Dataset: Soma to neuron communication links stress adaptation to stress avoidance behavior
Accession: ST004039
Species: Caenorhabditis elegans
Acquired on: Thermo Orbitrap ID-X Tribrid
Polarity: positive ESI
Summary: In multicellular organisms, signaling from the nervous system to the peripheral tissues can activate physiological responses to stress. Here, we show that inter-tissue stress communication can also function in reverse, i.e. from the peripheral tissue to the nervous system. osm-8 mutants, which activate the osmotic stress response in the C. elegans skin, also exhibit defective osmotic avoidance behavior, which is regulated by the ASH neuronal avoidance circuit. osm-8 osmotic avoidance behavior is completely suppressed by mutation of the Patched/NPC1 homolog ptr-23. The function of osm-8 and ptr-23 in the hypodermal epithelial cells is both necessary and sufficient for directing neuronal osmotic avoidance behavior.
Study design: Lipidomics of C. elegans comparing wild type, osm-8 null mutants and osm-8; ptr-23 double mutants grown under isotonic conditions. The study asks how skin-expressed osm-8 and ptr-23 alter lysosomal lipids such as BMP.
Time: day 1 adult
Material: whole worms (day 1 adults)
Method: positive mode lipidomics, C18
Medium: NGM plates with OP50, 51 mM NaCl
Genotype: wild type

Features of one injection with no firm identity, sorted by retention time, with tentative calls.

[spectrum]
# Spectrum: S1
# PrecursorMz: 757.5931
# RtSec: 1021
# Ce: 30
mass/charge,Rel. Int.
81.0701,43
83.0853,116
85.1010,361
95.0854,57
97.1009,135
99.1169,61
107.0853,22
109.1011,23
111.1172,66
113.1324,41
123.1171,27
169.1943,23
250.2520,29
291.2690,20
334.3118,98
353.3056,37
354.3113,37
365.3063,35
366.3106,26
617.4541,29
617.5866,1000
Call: Best ion formula, uncertain: C43H83NO7P+. Class: Glycerophospholipids. What was isolated is the M+1 isotope of that ion. Estimated probability 0.86.

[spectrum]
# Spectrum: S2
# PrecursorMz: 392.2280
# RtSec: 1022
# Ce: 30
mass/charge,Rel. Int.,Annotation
57.0698,127,C4H9+
71.0813,24,
71.0855,136,C5H11+
88.1121,47,C5H14N+
93.0422,26,
101.0601,33,
149.0232,1000,C8H5O3+
150.0266,350,
155.8657,26,
167.0343,126,C8H7O4+
168.0383,65,
278.0783,29,
Call: Best ion formula, uncertain: C18H34NO8+. Another ion of the same compound would help confirm this. Estimated probability 0.60. The spectrum may be mixed.

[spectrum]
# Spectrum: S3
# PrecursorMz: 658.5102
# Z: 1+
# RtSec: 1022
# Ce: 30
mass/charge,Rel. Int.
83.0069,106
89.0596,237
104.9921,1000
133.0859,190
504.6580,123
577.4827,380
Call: Ion formula C33H72NO11+; adduct and structure open. This scan alone may not settle the call. Much of the strong signal is not assigned to this ion. The spectrum may be mixed.

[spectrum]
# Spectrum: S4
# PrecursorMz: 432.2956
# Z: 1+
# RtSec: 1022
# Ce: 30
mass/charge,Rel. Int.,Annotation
87.0578,240,
88.1122,1000,C5H14N+
102.1272,268,C6H16N+
159.0655,328,C7H11O4+
Call: Best ion formula, uncertain: C22H42NO7+. Estimated probability 0.90. The spectrum may be mixed.

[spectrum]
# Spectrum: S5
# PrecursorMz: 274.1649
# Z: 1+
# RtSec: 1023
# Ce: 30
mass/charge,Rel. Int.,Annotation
113.0599,902,C6H9O2+
193.1227,641,C12H17O2+
221.1161,861,C13H17O3+
239.1307,1000,
Call: Ion formula C13H24NO5+; adduct and structure open. Estimated probability 0.90. The spectrum may be mixed.

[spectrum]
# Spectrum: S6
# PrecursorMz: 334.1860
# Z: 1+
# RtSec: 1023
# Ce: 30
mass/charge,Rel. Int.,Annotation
97.0649,1000,C6H9O+
101.0589,437,C5H9O2+
113.0595,851,C6H9O2+
131.0690,442,
298.2879,334,
Call: C15H28NO7+; most likely C15H24O7 as [M+NH4]+. No structure assigned. This scan alone may not settle the call. Estimated probability 0.75.

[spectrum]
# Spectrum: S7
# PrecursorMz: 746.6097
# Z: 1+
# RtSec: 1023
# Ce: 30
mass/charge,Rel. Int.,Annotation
81.0697,90,C6H9+
83.0857,31,
85.1014,25,
89.0593,22,
95.0854,72,C7H11+
97.1011,26,
107.0859,31,
109.1010,73,C8H13+
121.1009,44,C9H13+
123.1165,45,C9H15+
133.0864,33,
133.1013,25,
135.1168,45,C10H15+
137.1322,31,
149.1328,68,C11H17+
161.1322,33,
177.1637,26,
184.0728,27,
197.0806,1000,C10H13O4+
198.0853,29,
340.2900,31,
354.3090,21,
605.5812,67,
Call: [M+NH4]+ of C49H76O4, probably ubiquinol-8, COc1c(O)c(C)c(CC=C(C)CCC=C(C)CCC=C(C)CCC=C(C)CCC=C(C)CCC=C(C)CCC=C(C)CCC=C(C)C)c(O)c1OC. Estimated probability 0.71.
Candidates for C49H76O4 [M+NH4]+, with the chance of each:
ubiquinol-8, COc1c(O)c(C)c(CC=C(C)CCC=C(C)CCC=C(C)CCC=C(C)CCC=C(C)CCC=C(C)CCC=C(C)CCC=C(C)C)c(O)c1OC: 0.71
something else: 0.29

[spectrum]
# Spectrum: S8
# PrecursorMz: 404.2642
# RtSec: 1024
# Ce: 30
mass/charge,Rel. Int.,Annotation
65.0031,334,
74.0962,337,C4H12N+
88.1120,1000,C5H14N+
378.1647,339,
Call: Best ion formula, uncertain: C20H38NO7+. This scan alone may not settle the call. Estimated probability 0.81.
